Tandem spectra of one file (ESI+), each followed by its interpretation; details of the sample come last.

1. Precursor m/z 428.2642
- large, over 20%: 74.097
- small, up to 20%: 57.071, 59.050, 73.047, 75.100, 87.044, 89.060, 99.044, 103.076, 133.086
Best ion formula, uncertain: C22H38NO7+. Retention 2.6 min.
Peak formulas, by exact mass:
- 57.071 = C4H9+
- 59.050 = C3H7O+
- 74.097 = C4H12N+
- 87.044 = C4H7O2+
- 89.060 = C4H9O2+
- 103.076 = C5H11O2+

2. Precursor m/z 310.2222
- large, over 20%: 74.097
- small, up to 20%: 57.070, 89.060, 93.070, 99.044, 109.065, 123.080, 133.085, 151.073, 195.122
Best ion formula, uncertain: C14H32NO6+. Retention 2.6 min.
Peak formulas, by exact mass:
- 57.070 = C4H9+
- 74.097 = C4H12N+
- 89.060 = C4H9O2+
- 93.070 = C7H9+
- 99.044 = C5H7O2+
- 109.065 = C7H9O+
- 123.080 = C8H11O+
- 195.122 = C8H19O5+

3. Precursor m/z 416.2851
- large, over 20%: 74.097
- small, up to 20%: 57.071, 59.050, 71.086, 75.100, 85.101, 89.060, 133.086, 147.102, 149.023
Small ions: 149.023 C8H5O3+, 133.086 C6H13O3+, 89.060 C4H9O2+, 74.097 C4H12N+, 71.086 C5H11+. Retention 2.7 min.

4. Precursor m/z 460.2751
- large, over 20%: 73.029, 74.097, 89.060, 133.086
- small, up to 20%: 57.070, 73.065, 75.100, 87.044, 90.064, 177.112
Ion formula C19H42NO11+; adduct and structure open. Class: Carboxylic acids and derivatives. This scan alone may not settle the call. Retention 2.7 min.
Peak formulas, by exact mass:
- 57.070 = C4H9+
- 73.029 = C3H5O2+
- 87.044 = C4H7O2+
- 89.060 = C4H9O2+
- 133.086 = C6H13O3+
- 177.112 = C8H17O4+

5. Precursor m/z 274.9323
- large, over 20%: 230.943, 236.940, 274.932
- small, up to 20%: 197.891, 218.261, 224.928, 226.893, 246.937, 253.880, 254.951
Losses from the precursor: CO to 246.937, CO2 to 230.943. Retention 2.7 min.

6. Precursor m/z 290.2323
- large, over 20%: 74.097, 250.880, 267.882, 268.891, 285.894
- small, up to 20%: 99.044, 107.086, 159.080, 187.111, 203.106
Small ions: 74.097 C4H12N+. Retention 2.7 min.

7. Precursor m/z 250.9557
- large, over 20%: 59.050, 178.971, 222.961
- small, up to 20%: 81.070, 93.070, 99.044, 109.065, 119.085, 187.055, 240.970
Best ion formula, uncertain: C7H11Cl4O+. Retention 2.7 min.

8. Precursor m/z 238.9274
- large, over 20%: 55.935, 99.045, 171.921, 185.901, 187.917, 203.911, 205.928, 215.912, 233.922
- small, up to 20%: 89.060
Probably not a sample metabolite as such: iron adduct ion, FeC4H6NO5Cl+. Retention 2.8 min.

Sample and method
Source given for the study: environmental samples
Instrument: Q Exactive HF
Preparation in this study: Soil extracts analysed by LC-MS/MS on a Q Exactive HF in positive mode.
This injection: method: positive mode LC-MS/MS, Q Exactive HF; material: forest soil; setting: forest
Study: Tuebingen Forest Soil Meta-Metabolome
Accession: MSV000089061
